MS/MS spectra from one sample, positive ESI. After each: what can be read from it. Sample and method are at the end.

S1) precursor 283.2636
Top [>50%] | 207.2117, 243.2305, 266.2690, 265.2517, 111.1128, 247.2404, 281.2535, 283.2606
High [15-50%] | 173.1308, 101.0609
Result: Neutral losses: H2O to 265.2517. Formula: undetermined. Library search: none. RT 7.1 min.

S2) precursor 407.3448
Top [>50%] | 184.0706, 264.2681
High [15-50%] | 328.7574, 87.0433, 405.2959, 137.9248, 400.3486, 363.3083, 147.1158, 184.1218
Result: Low-mass fragments fit 87.0433 C4H7O2+. Formula: undetermined. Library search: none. RT 7.2 min.

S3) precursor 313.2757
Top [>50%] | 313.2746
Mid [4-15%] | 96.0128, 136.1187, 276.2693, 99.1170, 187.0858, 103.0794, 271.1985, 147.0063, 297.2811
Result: Tentative composition C19H37O3+. This scan alone may not settle the call. RT 7.2 min.

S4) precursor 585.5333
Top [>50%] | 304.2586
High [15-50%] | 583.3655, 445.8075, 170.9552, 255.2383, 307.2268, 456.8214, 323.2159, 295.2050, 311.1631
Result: The ion is C36H70N2NaO2+. Another ion of the same compound would help confirm this. Some main peaks are unassigned, so the spectrum may be mixed. RT 7.2 min.

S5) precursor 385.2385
Top [>50%] | 385.2374 [C24H33O4+ (precursor)]
High [15-50%] | 329.1757 [C20H25O4+]
Low [<4%] | 330.1755, 127.0231, 331.1590, 383.2737, 383.2069, 307.2310, 371.2012, 129.0207
Result: Tentative composition C24H33O4+. Confidence 0.59. RT 7.3 min.

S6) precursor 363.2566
Top [>50%] | 120.9951 [C3H5O3S+], 307.1953 [C15H31O4S+]
High [15-50%] | 139.0038, 102.9858 [C3H3O2S+], 308.1954
Mid [4-15%] | 345.2932, 289.1925, 291.2144 [C19H31S+], 110.0892, 169.1982
Result: Likely formula C19H38O4S ([M+H]+, ion C19H39O4S+). This scan alone may not settle the call. Confidence 0.81. RT 7.3 min.

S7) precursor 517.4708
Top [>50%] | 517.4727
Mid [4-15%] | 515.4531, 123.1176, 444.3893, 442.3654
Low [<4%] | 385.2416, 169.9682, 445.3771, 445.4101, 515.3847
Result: Low-mass fragments fit 123.1176 C9H15+. Formula: undetermined. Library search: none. RT 7.3 min.

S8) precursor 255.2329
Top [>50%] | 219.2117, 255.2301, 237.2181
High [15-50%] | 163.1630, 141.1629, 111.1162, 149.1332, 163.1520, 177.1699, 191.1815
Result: Likely formula C16H30O2 ([M+H]+, ion C16H31O2+). Some main peaks are unassigned, so the spectrum may be mixed. RT 7.3 min.

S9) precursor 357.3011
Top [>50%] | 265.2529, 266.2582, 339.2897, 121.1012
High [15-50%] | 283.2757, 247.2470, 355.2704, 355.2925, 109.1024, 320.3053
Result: The ion is C21H41O4+. Some main peaks are unassigned, so the spectrum may be mixed. RT 7.3 min.

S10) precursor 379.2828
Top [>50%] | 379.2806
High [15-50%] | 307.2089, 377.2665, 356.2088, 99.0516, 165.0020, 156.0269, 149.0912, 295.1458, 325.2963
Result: The ion is C21H40NaO4+. Another ion of the same compound would help confirm this. Some main peaks are unassigned, so the spectrum may be mixed. RT 7.3 min.

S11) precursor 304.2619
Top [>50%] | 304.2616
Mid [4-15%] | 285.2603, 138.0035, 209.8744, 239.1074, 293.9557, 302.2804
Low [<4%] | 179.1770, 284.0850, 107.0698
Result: The ion is C18H35NNaO+. Another ion of the same compound would help confirm this. RT 7.3 min.

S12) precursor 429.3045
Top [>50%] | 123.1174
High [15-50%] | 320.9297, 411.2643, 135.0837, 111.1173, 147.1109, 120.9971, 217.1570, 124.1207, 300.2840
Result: Tentative composition C24H45O4S+. Some main peaks are unassigned, so the spectrum may be mixed. RT 7.3 min.

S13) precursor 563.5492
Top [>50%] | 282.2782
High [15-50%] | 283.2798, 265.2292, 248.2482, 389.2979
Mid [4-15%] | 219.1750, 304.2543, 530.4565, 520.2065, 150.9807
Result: The ion is C36H71N2O2+. This scan alone may not settle the call. RT 7.3 min.

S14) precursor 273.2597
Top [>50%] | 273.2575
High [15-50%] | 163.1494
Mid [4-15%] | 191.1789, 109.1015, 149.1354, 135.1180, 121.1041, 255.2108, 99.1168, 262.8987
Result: Tentative composition C20H33+. RT 7.4 min.

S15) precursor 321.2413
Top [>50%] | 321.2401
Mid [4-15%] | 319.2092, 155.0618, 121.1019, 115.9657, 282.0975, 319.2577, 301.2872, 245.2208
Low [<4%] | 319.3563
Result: Tentative composition C18H34NaO3+. Another ion of the same compound would help confirm this. RT 7.4 min.

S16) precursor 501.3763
Top [>50%] | 163.0731 [C6H7N6+], 393.2990 [C22H39N3O3+•], 469.3462 [C23H45N6O4+], 177.0888 [C7H9N6+]
High [15-50%] | 207.0951, 239.1261, 394.2973, 470.3556 [C23H46N6O4+•], 363.2932
Mid [4-15%] | 164.0756
Result: Tentative composition C24H49N6O5+. Confidence 0.51. RT 7.4 min.

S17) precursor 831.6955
Top [>50%] | 184.0720 [C5H15NO4P+]
High [15-50%] | 831.6901 [C47H96N2O7P+ (precursor)]
Mid [4-15%] | 829.6917, 185.0787
Low [<4%] | 425.1710, 387.2766, 672.8318, 827.7071, 603.4073, 316.1273
Result: Likely formula C47H95N2O7P ([M+H]+, ion C47H96N2O7P+). Confidence 0.79. RT 7.5 min.

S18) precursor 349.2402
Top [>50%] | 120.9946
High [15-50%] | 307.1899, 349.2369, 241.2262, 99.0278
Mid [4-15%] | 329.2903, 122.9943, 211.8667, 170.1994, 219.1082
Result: Formula: undetermined. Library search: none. RT 7.5 min.

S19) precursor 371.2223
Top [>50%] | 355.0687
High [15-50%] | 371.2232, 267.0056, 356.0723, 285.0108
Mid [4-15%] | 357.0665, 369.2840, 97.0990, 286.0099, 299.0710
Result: Tentative composition C23H31O4+. This scan alone may not settle the call. Some main peaks are unassigned, so the spectrum may be mixed. RT 7.5 min.

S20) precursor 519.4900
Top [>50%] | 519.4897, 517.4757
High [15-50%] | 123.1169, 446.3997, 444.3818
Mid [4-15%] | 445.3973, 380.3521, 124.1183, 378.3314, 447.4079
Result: Tentative composition C33H63N2O2+. This scan alone may not settle the call. RT 7.5 min.

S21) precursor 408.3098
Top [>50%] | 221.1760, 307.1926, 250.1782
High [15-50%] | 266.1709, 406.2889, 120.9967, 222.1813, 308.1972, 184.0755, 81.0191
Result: Tentative composition C24H42NO4+. This scan alone may not settle the call. RT 7.5 min.

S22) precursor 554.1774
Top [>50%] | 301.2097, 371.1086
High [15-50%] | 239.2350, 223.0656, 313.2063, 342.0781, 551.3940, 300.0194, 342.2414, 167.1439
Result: Reads as siloxane background ion. This scan alone may not settle the call. Confidence 0.93. RT 7.5 min.

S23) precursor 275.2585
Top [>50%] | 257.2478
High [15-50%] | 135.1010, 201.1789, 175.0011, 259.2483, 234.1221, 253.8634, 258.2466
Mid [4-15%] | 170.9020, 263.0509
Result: Tentative composition C16H35O3+. RT 7.6 min.

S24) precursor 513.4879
Top [>50%] | 239.2365 [C16H31O+]
High [15-50%] | 257.2483 [C16H33O2+], 240.2406, 258.2513
Mid [4-15%] | 95.0857 [C7H11+], 109.1028, 363.1718, 475.2927, 251.0446, 221.2252 [C16H29+]
Result: Tentative composition C32H65O4+. This scan alone may not settle the call. Confidence 0.82. RT 7.6 min.

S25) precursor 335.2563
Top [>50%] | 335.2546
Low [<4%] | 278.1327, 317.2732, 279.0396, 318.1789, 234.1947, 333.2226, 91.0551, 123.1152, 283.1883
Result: Tentative composition C19H36NaO3+. Another ion of the same compound would help confirm this. RT 7.6 min.

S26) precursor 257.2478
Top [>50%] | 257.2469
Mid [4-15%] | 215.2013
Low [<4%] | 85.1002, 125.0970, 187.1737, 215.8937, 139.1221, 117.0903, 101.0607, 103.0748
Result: The ion is C16H33O2+. RT 7.6 min.

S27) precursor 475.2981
Top [>50%] | 363.1708 [C20H28O4P+], 419.2351 [C24H36O4P+], 251.0463 [C12H12O4P+], 307.1096 [C16H20O4P+], 475.2974 [C28H44O4P+ (precursor)]
High [15-50%] | 364.1737, 420.2377
Mid [4-15%] | 252.0499, 308.1108
Low [<4%] | 253.0520
Result: Likely formula C28H43O4P ([M+H]+, ion C28H44O4P+). Confidence 0.88. RT 7.6 min.
Possible structures for C28H43O4P [M+H]+ (probability): 0.30 bis(2,4-ditert-butylphenyl) hydrogen phosphate, CC(C)(C)c1ccc(OP(=O)(O)Oc2ccc(C(C)(C)C)cc2C(C)(C)C)c(C(C)(C)C)c1 | 0.07 bis(2,6-ditert-butylphenyl) hydrogen phosphate, CC(C)(C)c1cccc(C(C)(C)C)c1OP(=O)(O)Oc1c(C(C)(C)C)cccc1C(C)(C)C | 0.04 CC(C)(C)CC(C)(C)c1ccc(OP(=O)(O)Oc2ccc(C(C)(C)CC(C)(C)C)cc2)cc1 | 0.03 bis(3,5-ditert-butylphenyl) hydrogen phosphate, CC(C)(C)c1cc(OP(=O)(O)Oc2cc(C(C)(C)C)cc(C(C)(C)C)c2)cc(C(C)(C)C)c1 | 0.56 not listed

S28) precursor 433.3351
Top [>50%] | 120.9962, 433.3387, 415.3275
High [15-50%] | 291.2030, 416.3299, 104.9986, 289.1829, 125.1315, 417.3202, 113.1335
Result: Low-mass fragments fit 125.1315 C9H17+, 113.1335 C8H17+. Formula: undetermined. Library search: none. RT 7.6 min.

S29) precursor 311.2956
Top [>50%] | 143.1056 [C8H15O2+], 125.0960 [C8H13O+]
High [15-50%] | 97.1006 [C7H13+], 311.2935 [C20H39O2+ (precursor)], 144.1087, 126.0986
Mid [4-15%] | 111.1073, 169.1968, 86.1058, 77.0006
Result: Likely formula C20H38O2 ([M+H]+, ion C20H39O2+). This scan alone may not settle the call. Confidence 0.75. RT 7.6 min.

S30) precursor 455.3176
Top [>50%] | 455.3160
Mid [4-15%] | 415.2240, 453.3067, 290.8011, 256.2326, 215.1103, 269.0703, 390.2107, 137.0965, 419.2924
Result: Tentative composition C29H43O4+. This scan alone may not settle the call. RT 7.6 min.

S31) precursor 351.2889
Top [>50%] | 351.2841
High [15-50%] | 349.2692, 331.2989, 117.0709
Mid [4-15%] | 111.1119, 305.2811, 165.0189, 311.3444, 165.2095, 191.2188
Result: Tentative composition C20H40NaO3+. Another ion of the same compound would help confirm this. RT 7.6 min.

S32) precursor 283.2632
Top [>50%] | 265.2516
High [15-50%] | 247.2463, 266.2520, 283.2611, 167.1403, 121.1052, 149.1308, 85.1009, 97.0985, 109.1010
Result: The ion is C18H35O2+. This scan alone may not settle the call. Some main peaks are unassigned, so the spectrum may be mixed. RT 7.6 min.

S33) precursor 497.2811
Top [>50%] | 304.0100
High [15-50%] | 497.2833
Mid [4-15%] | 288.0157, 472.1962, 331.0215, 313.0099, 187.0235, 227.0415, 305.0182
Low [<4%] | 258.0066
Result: The ion is C28H43NaO4P+. Another ion of the same compound would help confirm this. Some main peaks are unassigned, so the spectrum may be mixed. RT 7.7 min.

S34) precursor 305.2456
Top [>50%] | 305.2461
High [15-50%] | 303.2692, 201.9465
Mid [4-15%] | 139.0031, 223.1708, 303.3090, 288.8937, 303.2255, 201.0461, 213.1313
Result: The ion is C18H34NaO2+. Another ion of the same compound would help confirm this. RT 7.7 min.

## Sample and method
Organism or sample type: Homo sapiens
Instrument: maXis
Material: saliva
Dentition stage: Primary
Clinical group: severe dental caries
Method: C18 reverse phase, ESI positive, maXis
Extract: methanol-water (4:1)
Data set: Children Saliva
